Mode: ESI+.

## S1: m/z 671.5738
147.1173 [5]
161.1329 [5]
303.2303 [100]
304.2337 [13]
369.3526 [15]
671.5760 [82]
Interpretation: A weak lead: CE 18:2, C45H76O2, [M+Na]+. Retention 28.7 min.
Peak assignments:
  m/z 671.5760 precursor
  m/z 369.3526 C27H45+
  m/z 303.2303 C18H32NaO2+
  m/z 161.1329 C12H17+
  m/z 147.1173 C11H15+

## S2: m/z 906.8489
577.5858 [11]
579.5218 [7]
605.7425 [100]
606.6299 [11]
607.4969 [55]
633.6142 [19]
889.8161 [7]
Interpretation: Ion formula probably C57H112NO6+. Retention 29.5 min.

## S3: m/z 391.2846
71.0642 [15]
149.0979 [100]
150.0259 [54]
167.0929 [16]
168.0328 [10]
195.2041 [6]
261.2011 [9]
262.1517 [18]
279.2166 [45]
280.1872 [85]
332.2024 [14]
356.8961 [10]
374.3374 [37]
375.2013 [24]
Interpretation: Ion formula probably C24H39O4+. This scan alone may not settle the call. Much of the strong signal is not assigned to this ion. Retention 29.1 min.

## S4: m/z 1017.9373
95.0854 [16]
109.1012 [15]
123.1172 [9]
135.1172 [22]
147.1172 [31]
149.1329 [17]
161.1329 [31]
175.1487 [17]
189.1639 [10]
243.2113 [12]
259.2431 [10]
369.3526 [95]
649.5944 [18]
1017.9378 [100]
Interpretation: Low-mass fragments fit 161.1329 C12H17+, 149.1329 C11H17+, 147.1172 C11H15+, 135.1172 C10H15+, 123.1172 C9H15+, 109.1012 C8H13+, 95.0854 C7H11+. Retention 28.6 min.

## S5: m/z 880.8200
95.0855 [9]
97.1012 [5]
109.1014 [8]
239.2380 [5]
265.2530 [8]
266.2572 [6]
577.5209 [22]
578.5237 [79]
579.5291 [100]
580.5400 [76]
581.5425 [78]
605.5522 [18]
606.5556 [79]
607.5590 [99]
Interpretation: The ion is C55H108NO6+. What was isolated is the M+2 isotope of that ion. Retention 28.8 min.

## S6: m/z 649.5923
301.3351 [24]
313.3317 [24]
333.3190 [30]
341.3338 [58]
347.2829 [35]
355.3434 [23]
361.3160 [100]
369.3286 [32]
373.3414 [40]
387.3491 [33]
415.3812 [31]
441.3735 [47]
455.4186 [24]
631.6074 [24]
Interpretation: Ion formula probably C45H77O2+. This scan alone may not settle the call. Much of the strong signal is not assigned to this ion. Retention 28.7 min.

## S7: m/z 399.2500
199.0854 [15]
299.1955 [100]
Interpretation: The ion is C18H40O7P+. This scan alone may not settle the call. Retention 29.1 min.

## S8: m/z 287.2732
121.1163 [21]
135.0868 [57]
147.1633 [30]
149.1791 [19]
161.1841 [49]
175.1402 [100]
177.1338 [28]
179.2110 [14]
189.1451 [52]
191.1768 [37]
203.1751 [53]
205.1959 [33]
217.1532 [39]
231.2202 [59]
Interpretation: The ion is C21H35+. This scan alone may not settle the call. Much of the strong signal is not assigned to this ion. Retention 29.4 min.

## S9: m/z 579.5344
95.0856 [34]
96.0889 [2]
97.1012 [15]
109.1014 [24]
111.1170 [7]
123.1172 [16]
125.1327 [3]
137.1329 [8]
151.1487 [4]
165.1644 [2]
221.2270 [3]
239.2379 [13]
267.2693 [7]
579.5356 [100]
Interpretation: Ion formula probably C37H71O4+. Retention 28.8 min.
Peak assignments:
  m/z 579.5356 precursor
  m/z 267.2693 C18H35O+
  m/z 239.2379 C16H31O+
  m/z 221.2270 C16H29+
  m/z 165.1644 C12H21+
  m/z 151.1487 C11H19+
  m/z 137.1329 C10H17+
  m/z 125.1327 C9H17+
  m/z 123.1172 C9H15+
  m/z 111.1170 C8H15+
  m/z 109.1014 C8H13+
  m/z 97.1012 C7H13+
  m/z 95.0856 C7H11+

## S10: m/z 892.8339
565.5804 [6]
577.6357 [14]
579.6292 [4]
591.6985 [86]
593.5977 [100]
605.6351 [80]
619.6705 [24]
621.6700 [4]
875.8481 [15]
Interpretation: Ion formula probably C56H110NO6+. This scan alone may not settle the call. Retention 29.0 min.

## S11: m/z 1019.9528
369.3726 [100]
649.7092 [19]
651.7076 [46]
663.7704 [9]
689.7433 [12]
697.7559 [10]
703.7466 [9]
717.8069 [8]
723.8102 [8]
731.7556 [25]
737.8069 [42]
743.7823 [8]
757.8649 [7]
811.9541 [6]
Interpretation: Ion formula probably C72H123O2+. This scan alone may not settle the call. Retention 29.3 min.

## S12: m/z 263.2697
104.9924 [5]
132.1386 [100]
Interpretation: Ion formula probably C14H35N2O2+. Retention 29.1 min.
Peak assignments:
  m/z 132.1386 C7H18NO+

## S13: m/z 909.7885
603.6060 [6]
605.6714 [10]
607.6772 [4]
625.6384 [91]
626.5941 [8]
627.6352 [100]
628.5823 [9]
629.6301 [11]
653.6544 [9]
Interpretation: The ion is C57H106NaO6+. This scan alone may not settle the call. Retention 28.9 min.

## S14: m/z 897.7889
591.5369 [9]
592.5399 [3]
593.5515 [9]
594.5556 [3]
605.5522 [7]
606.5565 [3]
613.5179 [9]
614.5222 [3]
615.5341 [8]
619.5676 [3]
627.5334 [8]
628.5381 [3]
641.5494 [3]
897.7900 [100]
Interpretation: Likely formula C56H106O6 ([M+Na]+, ion C56H106NaO6+). Retention 29.2 min.
Peak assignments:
  m/z 897.7900 precursor
  m/z 641.5494 C40H74NaO4+
  m/z 627.5334 C39H72NaO4+
  m/z 613.5179 C38H70NaO4+
  m/z 591.5369 C38H71O4+

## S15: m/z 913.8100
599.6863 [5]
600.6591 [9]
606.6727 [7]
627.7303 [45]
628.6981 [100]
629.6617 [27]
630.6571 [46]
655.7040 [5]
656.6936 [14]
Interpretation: Ion formula probably C57H108NaO6+. What was isolated is the M+2 isotope of that ion. Retention 29.6 min.

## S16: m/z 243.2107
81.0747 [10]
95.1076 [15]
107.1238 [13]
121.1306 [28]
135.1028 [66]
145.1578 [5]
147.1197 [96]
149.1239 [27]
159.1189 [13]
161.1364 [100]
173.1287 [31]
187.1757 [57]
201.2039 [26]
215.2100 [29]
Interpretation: The ion is C18H27+. This scan alone may not settle the call. Much of the strong signal is not assigned to this ion. Retention 29.3 min.

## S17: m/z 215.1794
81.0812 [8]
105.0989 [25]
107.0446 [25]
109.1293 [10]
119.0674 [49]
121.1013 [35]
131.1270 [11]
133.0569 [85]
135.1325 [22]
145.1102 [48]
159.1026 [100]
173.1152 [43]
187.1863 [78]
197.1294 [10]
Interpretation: Low-mass fragments fit 121.1013 C9H13+. Retention 29.4 min.

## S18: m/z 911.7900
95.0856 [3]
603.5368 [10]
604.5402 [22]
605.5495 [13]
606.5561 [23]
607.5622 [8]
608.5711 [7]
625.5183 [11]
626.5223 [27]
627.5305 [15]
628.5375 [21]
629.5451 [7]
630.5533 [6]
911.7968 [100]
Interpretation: Ion formula probably C57H106NaO6+. Retention 29.0 min.

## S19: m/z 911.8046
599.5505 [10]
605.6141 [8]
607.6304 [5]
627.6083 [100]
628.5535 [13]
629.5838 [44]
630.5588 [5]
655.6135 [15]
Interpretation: Likely formula C57H108O6 ([M+Na]+, ion C57H108NaO6+). This scan alone may not settle the call. Retention 29.5 min.
Peak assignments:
  m/z 629.5838 C40H78NaO3+

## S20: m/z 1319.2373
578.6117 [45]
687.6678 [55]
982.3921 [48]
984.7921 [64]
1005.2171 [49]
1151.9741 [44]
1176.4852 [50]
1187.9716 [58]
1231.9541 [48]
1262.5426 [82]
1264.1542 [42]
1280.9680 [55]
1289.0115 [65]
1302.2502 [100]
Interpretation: Ion formula probably C90H160NO4+. Another ion of the same compound would help confirm this. Much of the strong signal is not assigned to this ion. Retention 29.3 min.

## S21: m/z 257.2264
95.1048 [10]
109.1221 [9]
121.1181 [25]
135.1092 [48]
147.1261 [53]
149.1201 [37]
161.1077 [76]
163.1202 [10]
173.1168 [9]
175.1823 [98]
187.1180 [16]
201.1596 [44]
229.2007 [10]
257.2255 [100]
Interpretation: The ion is C19H29+. This scan alone may not settle the call. Much of the strong signal is not assigned to this ion. Retention 29.3 min.

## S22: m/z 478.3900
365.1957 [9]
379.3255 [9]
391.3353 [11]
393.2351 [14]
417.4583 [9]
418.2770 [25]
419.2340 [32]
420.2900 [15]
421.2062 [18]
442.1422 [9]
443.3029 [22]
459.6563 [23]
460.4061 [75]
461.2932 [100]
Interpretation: Ion formula probably C29H52NO4+. This scan alone may not settle the call. Retention 29.7 min.

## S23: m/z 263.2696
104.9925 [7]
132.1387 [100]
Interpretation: Ion formula probably C14H35N2O2+. Retention 29.6 min.
Peak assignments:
  m/z 132.1387 C7H18NO+

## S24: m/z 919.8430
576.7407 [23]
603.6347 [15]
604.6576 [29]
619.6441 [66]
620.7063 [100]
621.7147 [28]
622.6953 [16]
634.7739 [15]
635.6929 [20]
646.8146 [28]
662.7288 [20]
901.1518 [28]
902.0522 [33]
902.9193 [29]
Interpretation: Ion formula probably C57H111N2O6+. Another ion of the same compound would help confirm this. Retention 28.8 min.

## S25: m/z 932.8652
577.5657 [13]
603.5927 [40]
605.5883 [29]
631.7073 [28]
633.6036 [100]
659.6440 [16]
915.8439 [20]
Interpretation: Ion formula probably C59H114NO6+. This scan alone may not settle the call. Retention 29.5 min.
Peak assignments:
  m/z 915.8439 C59H111O6+
  m/z 605.5883 C40H77O3+

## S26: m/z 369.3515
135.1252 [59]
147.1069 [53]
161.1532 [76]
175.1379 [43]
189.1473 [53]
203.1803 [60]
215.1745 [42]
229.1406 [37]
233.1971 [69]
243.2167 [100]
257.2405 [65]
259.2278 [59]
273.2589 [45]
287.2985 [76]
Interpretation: The ion is C27H45+. This scan alone may not settle the call. Much of the strong signal is not assigned to this ion. Retention 28.7 min.

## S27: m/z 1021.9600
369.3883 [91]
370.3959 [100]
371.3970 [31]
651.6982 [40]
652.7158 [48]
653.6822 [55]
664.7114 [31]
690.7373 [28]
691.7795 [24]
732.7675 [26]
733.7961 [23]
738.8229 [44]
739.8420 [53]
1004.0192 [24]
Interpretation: Ion formula probably C72H123O2+. What was isolated is the M+2 isotope of that ion. Retention 29.4 min.

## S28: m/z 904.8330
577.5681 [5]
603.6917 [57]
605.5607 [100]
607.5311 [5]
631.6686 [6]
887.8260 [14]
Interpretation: Ion formula probably C57H110NO6+. Retention 28.8 min.

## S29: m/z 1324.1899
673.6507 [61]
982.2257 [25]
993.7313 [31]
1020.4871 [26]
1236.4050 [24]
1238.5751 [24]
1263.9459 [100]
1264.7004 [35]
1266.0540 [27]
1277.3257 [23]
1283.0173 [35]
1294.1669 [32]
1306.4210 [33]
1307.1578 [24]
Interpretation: Ion formula probably C90H156NaO4+. Another ion of the same compound would help confirm this. Retention 29.5 min.

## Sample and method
MS platform: LTQ Velos ETD
Study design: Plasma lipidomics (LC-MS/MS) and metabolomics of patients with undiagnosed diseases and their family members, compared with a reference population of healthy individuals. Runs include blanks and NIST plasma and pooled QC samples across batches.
Method: LC-MS/MS lipidomics, positive mode
Run type: pooled QC
Data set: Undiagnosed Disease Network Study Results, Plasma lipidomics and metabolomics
